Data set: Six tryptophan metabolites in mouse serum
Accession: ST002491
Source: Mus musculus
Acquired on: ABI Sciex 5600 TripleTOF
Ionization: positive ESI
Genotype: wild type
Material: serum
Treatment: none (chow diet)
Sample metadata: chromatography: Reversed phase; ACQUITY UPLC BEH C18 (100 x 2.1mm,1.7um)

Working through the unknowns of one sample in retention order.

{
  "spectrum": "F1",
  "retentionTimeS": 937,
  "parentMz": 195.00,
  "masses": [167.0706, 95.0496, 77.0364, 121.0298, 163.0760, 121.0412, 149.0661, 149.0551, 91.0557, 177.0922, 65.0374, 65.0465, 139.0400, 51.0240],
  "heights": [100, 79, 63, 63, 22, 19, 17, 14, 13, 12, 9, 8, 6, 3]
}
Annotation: Unassigned.

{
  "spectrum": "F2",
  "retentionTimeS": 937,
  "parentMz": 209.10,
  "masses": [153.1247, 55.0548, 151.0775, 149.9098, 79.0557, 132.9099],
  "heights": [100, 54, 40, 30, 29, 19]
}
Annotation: Reads as inorganic or metal-containing ion. A better scan would help confirm this.

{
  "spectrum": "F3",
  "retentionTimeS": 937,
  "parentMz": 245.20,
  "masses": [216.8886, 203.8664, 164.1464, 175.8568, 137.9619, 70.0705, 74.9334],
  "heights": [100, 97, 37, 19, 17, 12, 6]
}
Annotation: Reads as inorganic or metal-containing ion.

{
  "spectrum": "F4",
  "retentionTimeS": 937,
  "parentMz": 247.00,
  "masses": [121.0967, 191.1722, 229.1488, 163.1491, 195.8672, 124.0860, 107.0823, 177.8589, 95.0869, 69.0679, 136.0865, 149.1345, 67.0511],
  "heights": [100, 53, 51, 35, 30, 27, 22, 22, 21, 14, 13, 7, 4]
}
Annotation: Reads as inorganic or metal-containing ion. A better scan would help confirm this.

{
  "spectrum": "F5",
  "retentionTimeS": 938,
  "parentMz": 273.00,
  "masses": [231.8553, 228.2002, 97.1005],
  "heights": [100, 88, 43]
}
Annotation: Reads as inorganic or metal-containing ion. A better scan would help confirm this.

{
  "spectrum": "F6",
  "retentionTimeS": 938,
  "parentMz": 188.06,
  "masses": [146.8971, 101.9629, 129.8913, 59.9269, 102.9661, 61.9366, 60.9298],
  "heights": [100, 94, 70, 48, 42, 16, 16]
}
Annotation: Reads as inorganic or metal-containing ion.

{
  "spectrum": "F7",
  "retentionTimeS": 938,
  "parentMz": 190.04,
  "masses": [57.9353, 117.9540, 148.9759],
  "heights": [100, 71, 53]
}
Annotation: Reads as inorganic or metal-containing ion. A better scan would help confirm this.

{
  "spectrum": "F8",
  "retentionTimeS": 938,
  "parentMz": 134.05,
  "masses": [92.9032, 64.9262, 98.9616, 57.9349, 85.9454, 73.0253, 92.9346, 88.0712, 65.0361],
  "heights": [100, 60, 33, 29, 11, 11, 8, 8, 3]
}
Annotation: Reads as inorganic or metal-containing ion.

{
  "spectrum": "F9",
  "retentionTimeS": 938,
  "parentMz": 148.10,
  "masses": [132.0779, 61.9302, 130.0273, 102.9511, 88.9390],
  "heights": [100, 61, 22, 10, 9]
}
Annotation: Reads as inorganic or metal-containing ion. A better scan would help confirm this.

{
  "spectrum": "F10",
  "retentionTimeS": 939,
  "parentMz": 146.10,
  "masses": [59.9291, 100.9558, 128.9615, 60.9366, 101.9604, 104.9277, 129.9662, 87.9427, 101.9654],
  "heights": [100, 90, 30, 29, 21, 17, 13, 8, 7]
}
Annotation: Reads as inorganic or metal-containing ion.

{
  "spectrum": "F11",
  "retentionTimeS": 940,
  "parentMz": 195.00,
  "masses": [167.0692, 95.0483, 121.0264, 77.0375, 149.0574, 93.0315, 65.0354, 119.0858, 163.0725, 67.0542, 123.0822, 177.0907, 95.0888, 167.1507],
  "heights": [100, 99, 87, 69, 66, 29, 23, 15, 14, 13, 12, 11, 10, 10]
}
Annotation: No confident match or formula.

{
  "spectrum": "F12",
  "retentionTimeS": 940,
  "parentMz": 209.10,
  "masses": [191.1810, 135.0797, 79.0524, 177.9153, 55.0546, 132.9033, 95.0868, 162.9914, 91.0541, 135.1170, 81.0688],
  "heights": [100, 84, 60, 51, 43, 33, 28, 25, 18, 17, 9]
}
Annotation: Reads as inorganic or metal-containing ion. A better scan would help confirm this.

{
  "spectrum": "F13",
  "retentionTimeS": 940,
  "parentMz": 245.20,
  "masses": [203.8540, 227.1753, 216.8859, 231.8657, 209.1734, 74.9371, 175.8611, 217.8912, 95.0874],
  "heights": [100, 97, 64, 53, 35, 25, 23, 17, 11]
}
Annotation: Reads as inorganic or metal-containing ion. A better scan would help confirm this.

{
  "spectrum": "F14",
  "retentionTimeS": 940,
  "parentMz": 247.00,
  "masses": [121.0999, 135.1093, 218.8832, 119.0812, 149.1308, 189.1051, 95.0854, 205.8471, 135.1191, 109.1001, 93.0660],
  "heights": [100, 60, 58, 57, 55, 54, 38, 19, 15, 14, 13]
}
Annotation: Reads as inorganic or metal-containing ion. A better scan would help confirm this.

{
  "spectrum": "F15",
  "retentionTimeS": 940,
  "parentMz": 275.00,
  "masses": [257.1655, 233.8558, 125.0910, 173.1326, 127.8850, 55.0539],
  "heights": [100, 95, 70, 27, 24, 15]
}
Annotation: Small ions: 55.0539 C4H7+.

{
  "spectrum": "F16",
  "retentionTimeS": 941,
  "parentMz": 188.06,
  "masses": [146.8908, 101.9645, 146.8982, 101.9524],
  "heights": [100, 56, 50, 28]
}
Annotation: Reads as inorganic or metal-containing ion. A better scan would help confirm this.

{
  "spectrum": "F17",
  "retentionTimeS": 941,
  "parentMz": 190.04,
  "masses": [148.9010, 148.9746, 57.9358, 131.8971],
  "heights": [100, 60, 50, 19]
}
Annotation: Reads as inorganic or metal-containing ion. A better scan would help confirm this.

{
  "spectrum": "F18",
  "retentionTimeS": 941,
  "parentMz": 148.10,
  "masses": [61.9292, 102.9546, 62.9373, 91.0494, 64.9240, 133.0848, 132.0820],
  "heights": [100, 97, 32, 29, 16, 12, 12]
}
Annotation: Reads as inorganic or metal-containing ion. A better scan would help confirm this.

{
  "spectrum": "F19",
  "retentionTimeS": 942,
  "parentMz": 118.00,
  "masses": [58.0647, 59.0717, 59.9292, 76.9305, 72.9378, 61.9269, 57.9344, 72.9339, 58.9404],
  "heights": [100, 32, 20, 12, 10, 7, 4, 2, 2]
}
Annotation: Reads as inorganic or metal-containing ion. A better scan would help confirm this.

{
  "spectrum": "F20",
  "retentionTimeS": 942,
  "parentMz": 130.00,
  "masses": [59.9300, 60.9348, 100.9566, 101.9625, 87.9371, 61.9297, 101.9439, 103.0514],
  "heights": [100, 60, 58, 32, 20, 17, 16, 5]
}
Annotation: Reads as inorganic or metal-containing ion.

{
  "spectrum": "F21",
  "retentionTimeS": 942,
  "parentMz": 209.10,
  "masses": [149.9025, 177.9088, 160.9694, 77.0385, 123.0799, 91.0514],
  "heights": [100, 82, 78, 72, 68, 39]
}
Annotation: Reads as inorganic or metal-containing ion. A better scan would help confirm this.

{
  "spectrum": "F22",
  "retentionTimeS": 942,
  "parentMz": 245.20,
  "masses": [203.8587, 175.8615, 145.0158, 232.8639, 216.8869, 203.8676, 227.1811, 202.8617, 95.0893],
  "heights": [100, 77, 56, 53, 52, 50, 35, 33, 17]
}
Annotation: Reads as inorganic or metal-containing ion. A better scan would help confirm this.

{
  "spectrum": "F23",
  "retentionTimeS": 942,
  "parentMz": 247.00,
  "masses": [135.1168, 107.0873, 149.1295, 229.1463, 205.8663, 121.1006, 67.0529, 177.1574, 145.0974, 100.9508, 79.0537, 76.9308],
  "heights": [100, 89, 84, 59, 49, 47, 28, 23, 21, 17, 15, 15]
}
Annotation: Reads as inorganic or metal-containing ion. A better scan would help confirm this.

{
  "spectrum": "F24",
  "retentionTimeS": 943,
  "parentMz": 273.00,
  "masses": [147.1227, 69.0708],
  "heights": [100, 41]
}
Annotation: Reads as inorganic or metal-containing ion. A better scan would help confirm this.

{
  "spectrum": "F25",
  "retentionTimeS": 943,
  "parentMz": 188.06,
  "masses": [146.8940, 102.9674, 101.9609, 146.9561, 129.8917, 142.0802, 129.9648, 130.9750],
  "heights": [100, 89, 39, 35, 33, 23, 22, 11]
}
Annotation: Reads as inorganic or metal-containing ion.

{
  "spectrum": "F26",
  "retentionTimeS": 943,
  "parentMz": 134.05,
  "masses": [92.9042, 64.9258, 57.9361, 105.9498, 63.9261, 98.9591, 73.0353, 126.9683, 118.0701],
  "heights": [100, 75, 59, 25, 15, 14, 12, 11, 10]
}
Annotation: Reads as inorganic or metal-containing ion.

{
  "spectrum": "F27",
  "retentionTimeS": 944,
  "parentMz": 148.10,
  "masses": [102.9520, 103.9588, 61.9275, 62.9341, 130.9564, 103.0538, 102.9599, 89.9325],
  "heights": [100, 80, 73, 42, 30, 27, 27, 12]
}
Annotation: Reads as inorganic or metal-containing ion.

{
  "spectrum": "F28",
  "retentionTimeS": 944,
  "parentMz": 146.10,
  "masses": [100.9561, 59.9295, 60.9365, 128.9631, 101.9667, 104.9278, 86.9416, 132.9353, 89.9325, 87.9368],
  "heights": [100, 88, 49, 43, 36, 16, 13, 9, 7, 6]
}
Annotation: Reads as inorganic or metal-containing ion.

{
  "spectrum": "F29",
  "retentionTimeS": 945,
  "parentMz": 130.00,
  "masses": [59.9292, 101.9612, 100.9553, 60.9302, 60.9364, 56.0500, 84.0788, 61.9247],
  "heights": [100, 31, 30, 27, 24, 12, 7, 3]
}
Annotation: Reads as inorganic or metal-containing ion.
